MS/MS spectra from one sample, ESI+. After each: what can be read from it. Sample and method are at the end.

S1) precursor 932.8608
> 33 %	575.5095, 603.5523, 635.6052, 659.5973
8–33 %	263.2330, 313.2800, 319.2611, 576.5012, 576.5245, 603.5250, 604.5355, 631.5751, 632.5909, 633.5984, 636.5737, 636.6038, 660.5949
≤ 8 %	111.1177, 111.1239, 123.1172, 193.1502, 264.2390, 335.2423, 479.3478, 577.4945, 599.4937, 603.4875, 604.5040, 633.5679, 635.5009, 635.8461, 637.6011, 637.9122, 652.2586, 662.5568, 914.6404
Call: Ion formula C59H114NO6+; adduct and structure open. Estimated probability 0.96. Retention 605 s. Energy setting: 20.

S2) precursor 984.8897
> 33 %	231.2016, 601.5190, 629.5294, 629.5549, 657.5686, 657.6005, 687.6148, 984.8798
8–33 %	125.1123, 263.2385, 281.0495, 602.5280, 630.5355, 630.5630, 631.5460, 658.5647, 658.5914, 659.5431, 672.6086, 685.6018, 686.6094, 688.6227, 688.6503, 967.8504, 967.9118, 968.8641
≤ 8 %	127.1709, 201.1697, 245.2329, 564.3994, 631.5725, 653.7922, 659.5883, 685.6409, 689.6274, 952.9657
Call: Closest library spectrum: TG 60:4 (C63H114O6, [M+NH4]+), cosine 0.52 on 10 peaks; too weak to name it. No confident formula. Retention 607 s. Energy setting: 20.

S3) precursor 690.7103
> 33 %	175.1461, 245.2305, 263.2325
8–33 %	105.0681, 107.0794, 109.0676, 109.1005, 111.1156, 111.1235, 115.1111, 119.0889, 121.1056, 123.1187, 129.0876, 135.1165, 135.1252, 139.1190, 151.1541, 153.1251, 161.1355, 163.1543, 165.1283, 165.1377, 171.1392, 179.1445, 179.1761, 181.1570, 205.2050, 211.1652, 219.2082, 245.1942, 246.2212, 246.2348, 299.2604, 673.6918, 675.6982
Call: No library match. No confident formula. Low-mass fragments fit 165.1283 C11H17O+, 163.1543 C6H19N4O+, 111.1156 C8H15+. Retention 608 s. Energy setting: 20.

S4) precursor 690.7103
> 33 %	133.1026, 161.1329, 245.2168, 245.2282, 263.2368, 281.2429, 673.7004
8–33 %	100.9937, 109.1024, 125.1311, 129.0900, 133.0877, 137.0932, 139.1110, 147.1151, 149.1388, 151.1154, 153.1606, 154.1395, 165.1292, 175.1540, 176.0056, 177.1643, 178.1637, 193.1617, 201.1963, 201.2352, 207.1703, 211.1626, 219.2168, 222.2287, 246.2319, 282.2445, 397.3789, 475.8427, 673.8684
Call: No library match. No confident formula. Low-mass fragments fit 161.1329 C12H17+, 149.1388 C5H17N4O+, 125.1311 C9H17+. Retention 608 s. Energy setting: 20.

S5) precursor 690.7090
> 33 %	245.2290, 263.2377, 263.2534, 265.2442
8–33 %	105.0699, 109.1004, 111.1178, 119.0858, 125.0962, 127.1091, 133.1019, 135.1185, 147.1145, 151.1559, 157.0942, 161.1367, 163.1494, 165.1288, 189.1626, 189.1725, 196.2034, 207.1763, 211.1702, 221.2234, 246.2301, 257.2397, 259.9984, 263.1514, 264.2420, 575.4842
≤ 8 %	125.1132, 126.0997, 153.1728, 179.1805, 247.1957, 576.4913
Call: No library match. No confident formula. Low-mass fragments fit 133.1019 C10H13+, 119.0858 C9H11+, 111.1178 C8H15+, 105.0699 C8H9+. Retention 609 s. Energy setting: 20.

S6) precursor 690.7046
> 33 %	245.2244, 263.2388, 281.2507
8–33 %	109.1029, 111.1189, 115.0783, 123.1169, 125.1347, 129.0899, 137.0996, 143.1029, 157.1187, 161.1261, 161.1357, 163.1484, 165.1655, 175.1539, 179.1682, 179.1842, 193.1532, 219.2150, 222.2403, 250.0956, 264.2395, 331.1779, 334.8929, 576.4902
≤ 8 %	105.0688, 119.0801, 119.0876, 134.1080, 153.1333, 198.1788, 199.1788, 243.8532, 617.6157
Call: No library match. No confident formula. Low-mass fragments fit 163.1484 C12H19+, 123.1169 C9H15+, 119.0801 C4H11N2O2+. Retention 609 s. Energy setting: 20.

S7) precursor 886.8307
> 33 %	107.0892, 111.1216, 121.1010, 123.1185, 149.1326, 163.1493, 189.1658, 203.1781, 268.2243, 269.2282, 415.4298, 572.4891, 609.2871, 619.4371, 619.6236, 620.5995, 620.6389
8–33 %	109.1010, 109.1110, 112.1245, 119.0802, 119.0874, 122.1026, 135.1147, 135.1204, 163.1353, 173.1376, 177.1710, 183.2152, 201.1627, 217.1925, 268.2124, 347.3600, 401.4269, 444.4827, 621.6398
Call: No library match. No confident formula. Low-mass fragments fit 163.1493 C12H19+, 149.1326 C11H17+, 119.0802 C4H11N2O2+, 109.1010 C8H13+. Retention 609 s. Energy setting: 20.

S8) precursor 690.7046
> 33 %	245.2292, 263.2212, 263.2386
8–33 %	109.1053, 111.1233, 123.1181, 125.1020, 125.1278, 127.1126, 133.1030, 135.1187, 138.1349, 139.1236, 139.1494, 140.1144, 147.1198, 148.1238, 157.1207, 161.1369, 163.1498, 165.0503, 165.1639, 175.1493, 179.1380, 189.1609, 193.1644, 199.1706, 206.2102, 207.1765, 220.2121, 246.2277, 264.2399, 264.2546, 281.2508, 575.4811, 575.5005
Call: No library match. No confident formula. Low-mass fragments fit 165.1639 C12H21+, 139.1236 C8H15N2+, 127.1126 C8H15O+. Retention 609 s. Energy setting: 20.

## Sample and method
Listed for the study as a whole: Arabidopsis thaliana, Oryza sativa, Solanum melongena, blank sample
Acquired on: Waters XEVO-G2QTOF
Data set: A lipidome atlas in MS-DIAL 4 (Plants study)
